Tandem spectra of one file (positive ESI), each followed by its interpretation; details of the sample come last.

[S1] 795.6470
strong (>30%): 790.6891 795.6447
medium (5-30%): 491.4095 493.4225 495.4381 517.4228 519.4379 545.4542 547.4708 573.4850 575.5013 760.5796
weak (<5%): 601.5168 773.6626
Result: Best ion formula, uncertain: C49H88NaO6+. Estimated probability 0.53. Retention 9.7 min.

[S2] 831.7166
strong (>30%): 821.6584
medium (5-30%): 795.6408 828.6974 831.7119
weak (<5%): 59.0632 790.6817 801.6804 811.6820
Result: Best ion formula, uncertain: C51H95N2O6+. Another ion of the same compound would help confirm this. Much of the strong signal is not assigned to this ion. Retention 9.7 min.

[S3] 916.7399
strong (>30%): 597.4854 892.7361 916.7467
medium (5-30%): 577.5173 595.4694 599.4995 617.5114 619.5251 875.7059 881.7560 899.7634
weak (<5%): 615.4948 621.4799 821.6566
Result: Best ion formula, uncertain: C59H98NO6+. Retention 9.7 min.

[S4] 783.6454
strong (>30%): 467.4072 495.4378 523.4673 [C31H64NaO4+] 740.6683 778.6846 783.6406 [C48H88NaO6+ precursor]
medium (5-30%): 479.4068 481.4232 505.4234 521.4559 551.5013 575.4965 577.5149 [C35H70NaO4+] 743.6155
Result: The ion is C48H88NaO6+. Another ion of the same compound would help confirm this. Estimated probability 0.91. Retention 9.8 min.

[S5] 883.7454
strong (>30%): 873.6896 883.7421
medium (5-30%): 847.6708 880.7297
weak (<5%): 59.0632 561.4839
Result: Best ion formula, uncertain: C55H99N2O6+. Another ion of the same compound would help confirm this. Much of the strong signal is not assigned to this ion. Retention 9.8 min.

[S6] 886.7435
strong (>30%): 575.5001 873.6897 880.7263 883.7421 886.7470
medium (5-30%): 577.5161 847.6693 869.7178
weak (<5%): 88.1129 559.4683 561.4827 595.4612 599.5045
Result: The ion is C55H100NO7+. This scan alone may not settle the call. Much of the strong signal is not assigned to this ion. Retention 9.8 min.

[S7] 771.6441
strong (>30%): 493.4231 521.4548 766.6878 771.6442 [C47H88NaO6+ precursor]
medium (5-30%): 467.4073 495.4380 523.4695 549.4829 [C33H66NaO4+] 551.5010 577.5170
Result: Best ion formula, uncertain: C47H88NaO6+. Another ion of the same compound would help confirm this. Estimated probability 0.84. Retention 9.9 min.

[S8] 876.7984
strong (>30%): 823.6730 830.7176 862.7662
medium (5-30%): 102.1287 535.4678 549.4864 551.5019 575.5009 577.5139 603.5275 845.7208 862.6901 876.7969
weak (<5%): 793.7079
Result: Best ion formula, uncertain: C55H106NO6+. Much of the strong signal is not assigned to this ion. Retention 9.9 min.

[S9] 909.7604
strong (>30%): 896.7565 [C56H100N2O6+•] 909.7578 [C57H101N2O6+ precursor]
medium (5-30%): 597.4818 [C34H65N2O6+] 598.4861 [C38H64NO4+] 599.4922 [C38H65NO4+•] 600.5023 [C38H66NO4+] 601.5036 [C38H67NO4+•] 879.7259 [C56H97NO6+•]
weak (<5%): 59.0631 596.4755 862.7576
Result: Best ion formula, uncertain: C57H101N2O6+. Another ion of the same compound would help confirm this. Estimated probability 0.66. Retention 9.9 min.

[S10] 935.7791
strong (>30%): 896.7557 [C56H100N2O6+•] 909.7579 935.7747 [C59H103N2O6+ precursor]
medium (5-30%): 59.0630 598.4863 [C38H64NO4+] 599.4929 [C38H65NO4+•] 600.5027 601.5038 [C38H67NO4+•] 879.7296
weak (<5%): 597.4830 [C34H65N2O6+]
Result: Best ion formula, uncertain: C59H103N2O6+. Another ion of the same compound would help confirm this. Estimated probability 0.68. Retention 9.9 min.

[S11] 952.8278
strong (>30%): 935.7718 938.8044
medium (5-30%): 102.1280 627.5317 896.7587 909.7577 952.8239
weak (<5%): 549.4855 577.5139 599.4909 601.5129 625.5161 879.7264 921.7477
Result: Best ion formula, uncertain: C61H110NO6+. This scan alone may not settle the call. Much of the strong signal is not assigned to this ion. Retention 9.9 min.

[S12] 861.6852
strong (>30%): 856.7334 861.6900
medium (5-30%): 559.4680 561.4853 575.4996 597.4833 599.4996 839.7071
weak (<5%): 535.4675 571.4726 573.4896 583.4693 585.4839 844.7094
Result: The ion is C54H94NaO6+. Another ion of the same compound would help confirm this. Retention 9.9 min.

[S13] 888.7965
strong (>30%): 577.5174 [C37H69O4+] 868.7345
medium (5-30%): 88.1140 547.4697 [C35H63O4+] 549.4852 [C35H65O4+] 571.4681 573.4855 [C37H65O4+] 575.5012 [C37H67O4+] 595.4703 597.4842 601.5157 [C39H69O4+] 851.7061 871.7321
weak (<5%): 603.5326 [C39H71O4+]
Result: C56H106NO6+; most likely C56H102O6 as [M+NH4]+. No structure assigned. Estimated probability 0.84. Retention 10.0 min.

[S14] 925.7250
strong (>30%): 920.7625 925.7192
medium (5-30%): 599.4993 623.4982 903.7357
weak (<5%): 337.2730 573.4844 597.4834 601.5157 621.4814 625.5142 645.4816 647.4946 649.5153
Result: The ion is C59H98NaO6+. Retention 10.0 min.

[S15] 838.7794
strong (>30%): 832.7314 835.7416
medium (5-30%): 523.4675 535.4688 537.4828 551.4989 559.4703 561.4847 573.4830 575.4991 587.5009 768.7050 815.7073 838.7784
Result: Best ion formula, uncertain: C52H104NO6+. This scan alone may not settle the call. Much of the strong signal is not assigned to this ion. Retention 10.1 min.

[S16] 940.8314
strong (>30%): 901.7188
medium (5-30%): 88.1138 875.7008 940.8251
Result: Best ion formula, uncertain: C60H110NO6+. Much of the strong signal is not assigned to this ion. Retention 10.1 min.

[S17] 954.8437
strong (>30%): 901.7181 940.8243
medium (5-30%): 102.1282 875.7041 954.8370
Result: Best ion formula, uncertain: C61H112NO6+. Much of the strong signal is not assigned to this ion. Retention 10.1 min.

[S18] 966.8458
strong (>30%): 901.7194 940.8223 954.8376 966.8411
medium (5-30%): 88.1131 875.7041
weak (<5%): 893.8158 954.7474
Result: Best ion formula, uncertain: C62H112NO6+. This scan alone may not settle the call. Much of the strong signal is not assigned to this ion. Retention 10.1 min.

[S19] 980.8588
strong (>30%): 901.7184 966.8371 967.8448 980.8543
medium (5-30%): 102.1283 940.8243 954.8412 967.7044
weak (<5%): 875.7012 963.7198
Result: Best ion formula, uncertain: C63H114NO6+. Much of the strong signal is not assigned to this ion. Retention 10.1 min.

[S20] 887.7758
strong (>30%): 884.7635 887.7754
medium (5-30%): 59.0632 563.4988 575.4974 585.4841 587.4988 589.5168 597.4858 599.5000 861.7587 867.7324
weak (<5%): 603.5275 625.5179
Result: The ion is C55H103N2O6+. Another ion of the same compound would help confirm this. Retention 10.2 min.

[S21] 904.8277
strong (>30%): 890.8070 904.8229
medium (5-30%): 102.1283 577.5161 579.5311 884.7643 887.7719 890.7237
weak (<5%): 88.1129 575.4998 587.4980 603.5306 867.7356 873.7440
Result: Best ion formula, uncertain: C57H110NO6+. This scan alone may not settle the call. Much of the strong signal is not assigned to this ion. Retention 10.2 min.

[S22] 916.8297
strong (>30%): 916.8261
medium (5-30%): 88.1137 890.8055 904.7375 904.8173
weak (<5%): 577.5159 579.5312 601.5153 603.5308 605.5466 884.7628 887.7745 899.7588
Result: Best ion formula, uncertain: C58H110NO6+. This scan alone may not settle the call. Retention 10.2 min.

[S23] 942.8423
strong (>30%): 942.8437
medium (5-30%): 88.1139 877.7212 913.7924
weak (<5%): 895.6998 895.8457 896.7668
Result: Best ion formula, uncertain: C60H112NO6+. This scan alone may not settle the call. Retention 10.3 min.

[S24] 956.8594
strong (>30%): 942.8430 [C60H112NO6+] 956.8586 [C61H114NO6+ precursor]
medium (5-30%): 102.1288 913.7927
weak (<5%): 877.7182 939.7579
Result: Best ion formula, uncertain: C61H114NO6+. This scan alone may not settle the call. Estimated probability 0.83. Retention 10.3 min.

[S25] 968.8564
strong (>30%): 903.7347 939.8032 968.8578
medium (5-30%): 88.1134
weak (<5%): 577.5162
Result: Best ion formula, uncertain: C62H114NO6+. This scan alone may not settle the call. Retention 10.3 min.

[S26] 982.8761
strong (>30%): 968.8574 [C62H114NO6+] 982.8716 [C63H116NO6+ precursor]
medium (5-30%): 102.1285 903.7361 939.8053
weak (<5%): 577.5135
Result: Best ion formula, uncertain: C63H116NO6+. Estimated probability 0.73. Retention 10.4 min.

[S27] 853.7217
strong (>30%): 551.5005 575.4997 853.7216 [C53H98NaO6+ precursor]
medium (5-30%): 549.4846 577.5145 [C35H70NaO4+] 603.5303 [C37H72NaO4+]
weak (<5%): 239.2360 313.2720
Result: Best ion formula, uncertain: C53H98NaO6+. Likely class: Glycerolipids. Estimated probability 0.69. Retention 10.4 min.

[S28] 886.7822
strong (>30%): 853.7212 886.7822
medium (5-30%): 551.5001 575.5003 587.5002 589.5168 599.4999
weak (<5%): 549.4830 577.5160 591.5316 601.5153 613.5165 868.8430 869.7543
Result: The ion is C56H104NO6+. Much of the strong signal is not assigned to this ion. Retention 10.4 min.

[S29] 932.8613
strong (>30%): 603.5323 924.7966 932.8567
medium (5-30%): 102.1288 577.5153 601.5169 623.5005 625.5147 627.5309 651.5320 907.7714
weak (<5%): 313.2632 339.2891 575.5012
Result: The ion is C59H114NO6+. Much of the strong signal is not assigned to this ion. Retention 10.4 min.

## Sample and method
Source: Homo sapiens
Material: plasma
Dataset: Metabolomics Workbench ST000668 - GNPS - Diet manipulation on the lipidome
Repository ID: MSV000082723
